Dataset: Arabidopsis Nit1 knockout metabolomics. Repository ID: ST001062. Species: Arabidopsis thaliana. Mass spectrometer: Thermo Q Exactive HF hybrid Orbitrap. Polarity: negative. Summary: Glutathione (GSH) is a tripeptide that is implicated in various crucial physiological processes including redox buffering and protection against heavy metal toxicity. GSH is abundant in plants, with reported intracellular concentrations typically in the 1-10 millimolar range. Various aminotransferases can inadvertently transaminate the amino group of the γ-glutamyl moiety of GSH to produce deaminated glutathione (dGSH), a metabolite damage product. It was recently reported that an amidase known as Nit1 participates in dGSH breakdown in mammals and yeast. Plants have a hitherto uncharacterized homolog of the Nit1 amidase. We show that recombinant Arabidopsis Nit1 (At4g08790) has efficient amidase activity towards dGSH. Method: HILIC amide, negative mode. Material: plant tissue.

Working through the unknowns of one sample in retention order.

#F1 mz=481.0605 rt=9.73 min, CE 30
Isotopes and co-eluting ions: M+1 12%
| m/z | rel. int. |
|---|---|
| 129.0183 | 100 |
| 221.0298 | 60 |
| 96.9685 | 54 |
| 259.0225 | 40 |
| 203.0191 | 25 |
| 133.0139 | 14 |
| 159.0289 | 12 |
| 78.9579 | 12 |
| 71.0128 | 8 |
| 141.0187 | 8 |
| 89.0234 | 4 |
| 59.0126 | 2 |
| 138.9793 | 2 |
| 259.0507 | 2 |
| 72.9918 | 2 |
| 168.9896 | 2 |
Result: Candidate ion formulas, none certain: C13H22O17P-, score 0.83. Top candidate: [M-H]- of C13H23O17P. Under C13H22O17P-: peaks explained: 259.0225 C13H7O6-, 221.0298 C7H9O8-, 203.0191 C7H7O7-, 159.0289 C6H7O5-, 141.0187 C6H5O4-, 133.0139 C4H5O5-, 129.0183 C5H5O4-, 96.9685 H2O4P-, 78.9579 O3P-, 71.0128 C3H3O2-.

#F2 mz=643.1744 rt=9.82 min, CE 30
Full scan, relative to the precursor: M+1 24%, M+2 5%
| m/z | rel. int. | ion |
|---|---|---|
| 87.0076 | 100 | C3H3O3- |
| 175.0242 | 92 | C6H7O6- |
| 113.0233 | 51 | C5H5O3- |
| 217.0353 | 47 |  |
| 643.1750 | 42 |  |
| 85.0283 | 39 | C4H5O2- |
| 303.0730 | 28 |  |
| 157.0137 | 20 | C6H5O5- |
| 73.0283 | 20 | C3H5O2- |
| 97.0283 | 19 | C5H5O2- |
| 539.1252 | 18 |  |
| 103.0388 | 14 | C4H7O3- |
| 321.0822 | 13 | C12H17O10- |
| 115.0026 | 12 | C4H3O4- |
| 625.1569 | 9 | C24H33O19- (H2O lost) |
| 71.0125 | 8 | C3H3O2- |
| 59.0128 | 7 | C2H3O2- |
| 173.0450 | 6 | C7H9O5- |
| 95.0127 | 6 | C5H3O2- |
| 479.1071 | 5 |  |
| 69.0334 | 4 | C4H5O- |
| 139.0036 | 3 |  |
| 218.8703 | 2 |  |
| 129.0182 | 2 |  |
| 115.0392 | 2 |  |
Result: [M-H]- of C24H36O20; a weak lead is CC1OC(O)C(OC2OC(C(=O)O)C(OC3OC(C)C(O)C(O)C3OC3OC(C(=O)O)=CC(O)C3O)C(O)C2O)C(O)C1O or something close to it. Class: Organooxygen compounds. Confidence 0.52.
Ranked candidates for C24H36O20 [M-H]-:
- CC1OC(O)C(OC2OC(C(=O)O)C(OC3OC(C)C(O)C(O)C3OC3OC(C(=O)O)=CC(O)C3O)C(O)C2O)C(O)C1O 0.34
- something else 0.66

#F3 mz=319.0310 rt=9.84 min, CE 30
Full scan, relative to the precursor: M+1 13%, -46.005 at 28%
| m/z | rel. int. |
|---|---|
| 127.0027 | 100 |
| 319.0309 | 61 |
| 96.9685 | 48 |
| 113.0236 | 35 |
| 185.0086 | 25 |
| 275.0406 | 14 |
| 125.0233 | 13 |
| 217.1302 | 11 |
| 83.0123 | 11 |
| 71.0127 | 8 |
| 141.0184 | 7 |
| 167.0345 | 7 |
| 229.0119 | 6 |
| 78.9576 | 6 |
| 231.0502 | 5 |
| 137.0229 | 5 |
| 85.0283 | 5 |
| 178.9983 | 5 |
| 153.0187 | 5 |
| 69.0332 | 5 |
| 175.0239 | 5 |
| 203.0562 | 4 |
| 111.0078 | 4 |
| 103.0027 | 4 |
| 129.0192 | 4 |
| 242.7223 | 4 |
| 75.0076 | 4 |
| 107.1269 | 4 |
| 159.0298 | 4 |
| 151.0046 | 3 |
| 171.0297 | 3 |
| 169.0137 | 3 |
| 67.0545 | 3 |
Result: By mass alone: 127.0027 C5H3O4-, 113.0236 C5H5O3-, 71.0127 C3H3O2-.
